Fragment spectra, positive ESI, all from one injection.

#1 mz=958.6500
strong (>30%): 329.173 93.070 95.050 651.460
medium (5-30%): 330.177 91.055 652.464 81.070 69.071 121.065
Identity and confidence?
By mass alone: 95.050 C6H7O+, 93.070 C7H9+, 91.055 C7H7+, 81.070 C6H9+, 69.071 C5H9+. Commonly read as 91.055 (benzyl or tropylium), though other structures fit. Formula: undetermined. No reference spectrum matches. RT = 9.7 min

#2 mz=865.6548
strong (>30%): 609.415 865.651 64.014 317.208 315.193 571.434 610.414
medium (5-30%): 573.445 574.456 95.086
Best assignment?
By mass alone: 95.086 C7H11+. Formula: undetermined. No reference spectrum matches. RT = 10.6 min

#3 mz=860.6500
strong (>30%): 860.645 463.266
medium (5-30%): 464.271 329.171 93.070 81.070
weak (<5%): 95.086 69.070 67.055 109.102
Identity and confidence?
Likely formula C53H88O7 ([M+Na]+, ion C53H88NaO7+). The selected precursor is its M+1 isotope peak. Estimated probability 0.77. RT = 10.8 min

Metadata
Organism: Euphorbiaceae
Acquired on: Q-Exactive Plus
Preparation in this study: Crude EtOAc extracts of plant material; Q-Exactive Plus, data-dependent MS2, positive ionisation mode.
Method: Q-Exactive Plus, ddMS2, positive mode
Material: plant crude extract
Extract: ethyl acetate
Setting: New Caledonia
Project: New Caledonian Euphorbiaceae part1
MassIVE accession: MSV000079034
